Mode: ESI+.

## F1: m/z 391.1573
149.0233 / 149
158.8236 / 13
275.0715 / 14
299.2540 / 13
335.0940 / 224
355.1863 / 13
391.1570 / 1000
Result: Likely formula C15H28O10 ([M+Na]+, ion C15H28NaO10+). Another ion of the same compound would help confirm this. (p = 0.77). Retention time: 1.1 min.
Assigned peaks: 149.0233 C8H5O3+; 335.0940 C11H20NaO10+ loss of C4H8; 391.1570 precursor

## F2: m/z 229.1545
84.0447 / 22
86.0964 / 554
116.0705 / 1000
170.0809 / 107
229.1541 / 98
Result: [M+H]+ of C11H20N2O3; a weak lead is H-Ile-Pro-OH, CCC(C)C(N)C(=O)N1CCCC1C(=O)O or something close to it. Class: Carboxylic acids and derivatives. (p = 0.51). Retention time: 1.2 min.
Assigned peaks: 86.0964 C5H12N+ loss of C6H9NO3; 116.0705 C5H10NO2+ loss of C6H11NO; 170.0809 C8H12NO3+ loss of C3H9N; 229.1541 precursor
Ranked candidates for C11H20N2O3 [M+H]+: 0.18 H-Ile-Pro-OH, CCC(C)C(N)C(=O)N1CCCC1C(=O)O; 0.14 Leucylproline, CC(C)CC(N)C(=O)N1CCCC1C(=O)O; 0.68 none of these

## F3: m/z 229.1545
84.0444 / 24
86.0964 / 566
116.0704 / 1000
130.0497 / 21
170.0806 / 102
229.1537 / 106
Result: [M+H]+ of C11H20N2O3; a weak lead is H-Ile-Pro-OH, CCC(C)C(N)C(=O)N1CCCC1C(=O)O or something close to it. (p = 0.51). Retention time: 1.3 min.
Assigned peaks: 86.0964 C5H12N+ loss of C6H9NO3; 116.0704 C5H10NO2+ loss of C6H11NO; 170.0806 C8H12NO3+ loss of C3H9N; 229.1537 precursor
Ranked candidates for C11H20N2O3 [M+H]+: 0.18 H-Ile-Pro-OH, CCC(C)C(N)C(=O)N1CCCC1C(=O)O; 0.14 Leucylproline, CC(C)CC(N)C(=O)N1CCCC1C(=O)O; 0.68 none of these

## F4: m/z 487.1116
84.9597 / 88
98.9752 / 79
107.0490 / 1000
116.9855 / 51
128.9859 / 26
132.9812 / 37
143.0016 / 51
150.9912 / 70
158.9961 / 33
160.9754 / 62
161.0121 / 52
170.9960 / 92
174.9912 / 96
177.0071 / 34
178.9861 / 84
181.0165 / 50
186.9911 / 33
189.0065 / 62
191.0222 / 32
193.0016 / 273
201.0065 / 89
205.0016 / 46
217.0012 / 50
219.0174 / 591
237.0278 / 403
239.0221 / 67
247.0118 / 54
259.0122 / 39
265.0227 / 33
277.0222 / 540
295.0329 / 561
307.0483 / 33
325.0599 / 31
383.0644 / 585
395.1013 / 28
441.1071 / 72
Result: By mass alone: 107.0490 C7H7O+. Candidate ion formulas, none certain: C18H23N4O10S+ (score 0.15, explains 97%). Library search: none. Retention time: 1.5 min.

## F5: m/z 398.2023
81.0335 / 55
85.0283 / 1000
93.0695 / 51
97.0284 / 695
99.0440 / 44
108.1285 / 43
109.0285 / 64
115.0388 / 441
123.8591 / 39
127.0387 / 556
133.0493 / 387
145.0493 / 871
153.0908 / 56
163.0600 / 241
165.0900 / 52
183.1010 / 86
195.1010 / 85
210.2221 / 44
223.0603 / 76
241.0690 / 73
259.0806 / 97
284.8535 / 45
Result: [M+NH4]+ of C16H28O10; a weak lead is C=C(C)CCOC1OC(COC2OCC(O)C(O)C2O)C(O)C(O)C1O or something close to it. Class: Fatty Acyls. (p = 0.52). Retention time: 1.7 min.
Assigned peaks: 81.0335 C5H5O+; 85.0283 C4H5O2+; 93.0695 C7H9+; 97.0284 C5H5O2+; 99.0440 C5H7O2+; 109.0285 C6H5O2+; 115.0388 C5H7O3+; 127.0387 C6H7O3+; 133.0493 C5H9O4+; 145.0493 C6H9O4+; 153.0908 C9H13O2+; 163.0600 C6H11O5+; 165.0900 C10H13O2+; 183.1010 C10H15O3+; 195.1010 C11H15O3+
Ranked candidates for C16H28O10 [M+NH4]+: 0.08 C=C(C)CCOC1OC(COC2OCC(O)C(O)C2O)C(O)C(O)C1O; 0.05 C=C(C)CCOC1OC(COC2OC(CO)C(O)C2O)C(O)C(O)C1O; 0.05 CCC=CCOC1OC(COC2OCC(O)C(O)C2O)C(O)C(O)C1O; 0.82 none of these

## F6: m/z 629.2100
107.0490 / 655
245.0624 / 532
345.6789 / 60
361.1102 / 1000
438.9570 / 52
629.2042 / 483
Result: By mass alone: 107.0490 C7H7O+. Candidate ion formulas, none certain: C32H34N2NaO10+ (score 0.16, explains 84%). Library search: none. Retention time: 2.0 min.

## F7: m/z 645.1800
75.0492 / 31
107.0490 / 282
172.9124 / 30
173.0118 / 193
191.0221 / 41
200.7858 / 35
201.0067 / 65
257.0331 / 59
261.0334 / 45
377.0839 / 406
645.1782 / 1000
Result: Best ion formula, uncertain: C29H34NaO15+. (p = 0.60). Retention time: 2.1 min.
Assigned peaks: 107.0490 C7H7O+; 377.0839 C16H18NaO9+; 645.1782 precursor

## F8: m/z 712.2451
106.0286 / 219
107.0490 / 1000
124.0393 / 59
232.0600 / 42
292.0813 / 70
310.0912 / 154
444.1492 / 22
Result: Best ion formula, uncertain: C30H43NNaO17+. Another ion of the same compound would help confirm this. (p = 0.59). Retention time: 2.4 min.
Assigned peaks: 106.0286 C6H4NO+; 107.0490 C7H7O+; 124.0393 C6H6NO2+; 232.0600 C12H10NO4+; 292.0813 C14H14NO6+; 310.0912 C14H16NO7+

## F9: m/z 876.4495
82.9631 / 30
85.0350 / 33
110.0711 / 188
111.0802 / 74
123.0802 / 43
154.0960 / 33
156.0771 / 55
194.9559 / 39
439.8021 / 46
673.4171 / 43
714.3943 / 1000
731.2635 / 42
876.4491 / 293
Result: Losses from the precursor: C6H10O5 to 714.3943. By mass alone: 111.0802 C7H11O+, 110.0711 C5H8N3+. Commonly read as 110.0711 (histidine immonium), though other structures fit. No formula scored well. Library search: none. Retention time: 2.6 min.

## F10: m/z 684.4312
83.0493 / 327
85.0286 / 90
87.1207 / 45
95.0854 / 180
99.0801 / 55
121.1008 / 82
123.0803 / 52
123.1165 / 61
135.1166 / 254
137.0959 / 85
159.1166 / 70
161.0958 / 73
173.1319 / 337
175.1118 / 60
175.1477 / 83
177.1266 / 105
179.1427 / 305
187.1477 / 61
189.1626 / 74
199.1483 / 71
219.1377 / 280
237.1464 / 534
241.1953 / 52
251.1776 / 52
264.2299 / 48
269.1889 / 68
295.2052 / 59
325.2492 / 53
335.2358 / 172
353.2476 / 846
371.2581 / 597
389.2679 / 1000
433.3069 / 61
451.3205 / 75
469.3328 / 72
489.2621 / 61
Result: Likely formula C36H58O11 ([M+NH4]+, ion C36H62NO11+). (p = 0.86). Retention time: 2.7 min.
Assigned peaks: 83.0493 C5H7O+; 85.0286 C4H5O2+; 95.0854 C7H11+; 99.0801 C6H11O+; 121.1008 C9H13+; 123.0803 C8H11O+; 123.1165 C9H15+; 135.1166 C10H15+; 137.0959 C9H13O+; 159.1166 C12H15+; 161.0958 C11H13O+; 173.1319 C13H17+; 175.1118 C12H15O+; 175.1477 C13H19+; 177.1266 C12H17O+; 179.1427 C12H19O+; 187.1477 C14H19+; 199.1483 C15H19+; 219.1377 C14H19O2+; 241.1953 C18H25+; 269.1889 C19H25O+; 295.2052 C21H27O+; 335.2358 C24H31O+; 353.2476 C24H33O2+; 371.2581 C24H35O3+; 389.2679 C24H37O4+

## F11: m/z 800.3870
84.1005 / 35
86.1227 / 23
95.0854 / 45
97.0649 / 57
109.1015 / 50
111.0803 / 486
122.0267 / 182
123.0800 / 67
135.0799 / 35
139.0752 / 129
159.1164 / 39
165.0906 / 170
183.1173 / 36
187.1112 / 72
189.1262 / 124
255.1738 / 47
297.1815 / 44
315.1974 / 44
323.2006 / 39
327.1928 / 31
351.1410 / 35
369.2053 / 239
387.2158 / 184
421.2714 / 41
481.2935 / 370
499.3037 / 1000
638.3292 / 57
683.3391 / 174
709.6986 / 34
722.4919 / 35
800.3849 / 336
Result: Likely formula C39H61NO14S ([M+H]+, ion C39H62NO14S+). (p = 0.74). Retention time: 2.8 min.
Assigned peaks: 95.0854 C7H11+; 97.0649 C6H9O+; 109.1015 C8H13+; 111.0803 C7H11O+; 122.0267 C3H8NO2S+; 123.0800 C8H11O+; 139.0752 C8H11O2+; 165.0906 C10H13O2+; 187.1112 C13H15O+; 189.1262 C13H17O+; 255.1738 C18H23O+; 315.1974 C17H31O3S+; 369.2053 C23H29O4+; 387.2158 C23H31O5+; 481.2935 C30H41O5+; 499.3037 C30H43O6+; 683.3391 C38H51O11+ loss of CH11NO3S; 800.3849 precursor
Ranked candidates for C39H61NO14S [M+H]+: 0.14 CC1(C)C(=O)C(OC2OC(CO)C(O)C(O)C2O)CC2C1=CCC1C2(C)C(=O)CC2(C)C(C(C)(O)C(=O)CC(SCC(N)C(=O)O)C(C)(C)O)C(O)CC12C (in silico); 0.86 none of these

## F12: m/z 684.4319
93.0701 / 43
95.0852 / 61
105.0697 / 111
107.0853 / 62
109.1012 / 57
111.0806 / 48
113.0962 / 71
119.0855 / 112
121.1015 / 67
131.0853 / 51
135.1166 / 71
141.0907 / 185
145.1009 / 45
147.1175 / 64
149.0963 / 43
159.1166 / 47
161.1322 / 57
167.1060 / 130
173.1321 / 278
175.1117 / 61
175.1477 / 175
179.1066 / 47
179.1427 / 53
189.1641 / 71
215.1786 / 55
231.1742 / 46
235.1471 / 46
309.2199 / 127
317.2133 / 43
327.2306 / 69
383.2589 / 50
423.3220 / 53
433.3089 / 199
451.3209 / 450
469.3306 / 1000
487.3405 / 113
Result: Likely formula C36H58O11 ([M+NH4]+, ion C36H62NO11+). Some main peaks are unassigned, so the spectrum may be mixed. Retention time: 2.9 min.

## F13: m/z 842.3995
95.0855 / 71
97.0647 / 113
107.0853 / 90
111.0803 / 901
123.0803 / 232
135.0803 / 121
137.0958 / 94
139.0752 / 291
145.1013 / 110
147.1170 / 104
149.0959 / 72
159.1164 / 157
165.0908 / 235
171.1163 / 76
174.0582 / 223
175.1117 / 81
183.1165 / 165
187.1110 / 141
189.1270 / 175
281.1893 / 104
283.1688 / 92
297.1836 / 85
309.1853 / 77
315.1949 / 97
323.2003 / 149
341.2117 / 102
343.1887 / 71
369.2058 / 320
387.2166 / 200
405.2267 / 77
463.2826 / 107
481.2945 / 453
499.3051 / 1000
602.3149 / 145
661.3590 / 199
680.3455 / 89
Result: Best ion formula, uncertain: C41H64NO15S+. (p = 0.69). Retention time: 3.0 min.
Assigned peaks: 95.0855 C7H11+; 97.0647 C6H9O+; 107.0853 C8H11+; 111.0803 C7H11O+; 123.0803 C8H11O+; 135.0803 C9H11O+; 137.0958 C9H13O+; 139.0752 C8H11O2+; 145.1013 C11H13+; 147.1170 C11H15+; 149.0959 C10H13O+; 159.1164 C12H15+; 165.0908 C10H13O2+; 171.1163 C13H15+; 174.0582 C7H12NO2S+; 175.1117 C12H15O+; 183.1165 C14H15+; 187.1110 C13H15O+; 189.1270 C13H17O+; 281.1893 C20H25O+; 283.1688 C19H23O2+; 297.1836 C20H25O2+; 309.1853 C21H25O2+; 315.1949 C20H27O3+; 323.2003 C22H27O2+; 341.2117 C22H29O3+; 343.1887 C21H27O4+; 369.2058 C23H29O4+; 387.2166 C23H31O5+; 405.2267 C23H33O6+; 463.2826 C30H39O4+; 481.2945 C30H41O5+; 499.3051 C30H43O6+; 680.3455 C35H54NO10S+ loss of C6H10O5

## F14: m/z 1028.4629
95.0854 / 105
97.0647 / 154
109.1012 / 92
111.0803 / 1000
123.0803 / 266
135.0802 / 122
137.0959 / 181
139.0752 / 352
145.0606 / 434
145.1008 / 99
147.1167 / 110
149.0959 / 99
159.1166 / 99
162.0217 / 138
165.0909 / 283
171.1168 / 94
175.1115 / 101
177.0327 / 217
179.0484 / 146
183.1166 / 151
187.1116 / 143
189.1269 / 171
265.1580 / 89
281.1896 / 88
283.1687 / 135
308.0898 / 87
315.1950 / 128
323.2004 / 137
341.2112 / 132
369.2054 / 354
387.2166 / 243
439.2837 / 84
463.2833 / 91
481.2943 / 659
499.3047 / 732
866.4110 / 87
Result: Likely formula C48H73N3O19S ([M+H]+, ion C48H74N3O19S+). Class: Steroids and steroid derivatives. (p = 0.73). Retention time: 3.0 min.
Assigned peaks: 95.0854 C7H11+; 97.0647 C6H9O+; 109.1012 C8H13+; 111.0803 C7H11O+; 123.0803 C8H11O+; 135.0802 C9H11O+; 137.0959 C9H13O+; 139.0752 C8H11O2+; 145.0606 C5H9N2O3+; 145.1008 C11H13+; 147.1167 C11H15+; 149.0959 C10H13O+; 159.1166 C12H15+; 162.0217 C5H8NO3S+; 165.0909 C10H13O2+; 171.1168 C13H15+; 175.1115 C12H15O+; 183.1166 C14H15+; 187.1116 C13H15O+; 189.1269 C13H17O+; 308.0898 C10H18N3O6S+; 315.1950 C20H27O3+

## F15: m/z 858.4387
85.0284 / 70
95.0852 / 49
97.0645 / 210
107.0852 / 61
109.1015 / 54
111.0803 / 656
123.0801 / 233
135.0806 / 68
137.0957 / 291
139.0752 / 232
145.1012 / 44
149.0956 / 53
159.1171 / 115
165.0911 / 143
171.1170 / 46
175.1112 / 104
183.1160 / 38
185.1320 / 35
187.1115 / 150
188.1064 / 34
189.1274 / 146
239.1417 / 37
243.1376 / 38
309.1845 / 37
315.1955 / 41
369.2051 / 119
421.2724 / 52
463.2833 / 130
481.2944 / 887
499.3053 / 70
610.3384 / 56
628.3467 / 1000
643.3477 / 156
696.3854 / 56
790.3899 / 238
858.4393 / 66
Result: By mass alone: 159.1171 C12H15+, 137.0957 C9H13O+, 135.0806 C9H11O+, 123.0801 C8H11O+, 111.0803 C7H11O+, 109.1015 C8H13+, 107.0852 C8H11+, 97.0645 C6H9O+, 85.0284 C4H5O2+. No formula scored well. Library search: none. Retention time: 3.1 min.

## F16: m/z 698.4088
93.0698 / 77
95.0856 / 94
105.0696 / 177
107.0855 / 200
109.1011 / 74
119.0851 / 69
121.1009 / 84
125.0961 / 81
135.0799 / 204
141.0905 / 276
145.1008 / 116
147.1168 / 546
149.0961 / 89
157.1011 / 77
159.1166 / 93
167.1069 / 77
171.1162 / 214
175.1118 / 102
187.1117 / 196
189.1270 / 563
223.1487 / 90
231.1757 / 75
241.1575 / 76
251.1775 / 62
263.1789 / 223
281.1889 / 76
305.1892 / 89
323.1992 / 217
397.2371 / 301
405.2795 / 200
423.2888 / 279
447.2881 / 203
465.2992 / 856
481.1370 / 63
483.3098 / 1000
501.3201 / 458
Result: Composition C36H60NO12+; not identified further. (p = 0.99). Retention time: 3.3 min.
Assigned peaks: 93.0698 C7H9+; 95.0856 C7H11+; 105.0696 C8H9+; 107.0855 C8H11+; 109.1011 C8H13+; 119.0851 C9H11+; 121.1009 C9H13+; 125.0961 C8H13O+; 135.0799 C9H11O+; 141.0905 C8H13O2+; 145.1008 C11H13+; 147.1168 C11H15+; 149.0961 C10H13O+; 157.1011 C12H13+; 159.1166 C12H15+; 167.1069 C10H15O2+; 171.1162 C13H15+; 175.1118 C12H15O+; 187.1117 C13H15O+; 189.1270 C13H17O+; 223.1487 C17H19+; 241.1575 C17H21O+; 263.1789 C20H23+; 281.1889 C20H25O+; 305.1892 C22H25O+; 323.1992 C22H27O2+; 501.3201 C30H45O6+ loss of C6H15NO6

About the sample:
Species: Cucumis melo
MS platform: Q Exactive
Preparation in this study: Radicles cut in three sections, extracted with 1 ml methanol, 2 h incubation, centrifuged. Q Exactive with Vanquish UHPLC, C18 Kinetex column, water/acetonitrile with 0.1% formic acid, positive mode data-dependent MS/MS.
Extract: methanol
Treatment: Bacillus subtilis bslA mutant
Root section: extremo
Material: radicle section (root)
Time: 5 days after seed treatment
Study: Roots metabolome analysis bacteria
Keywords: roots, muskmelon, bacillus subtilis, pgp
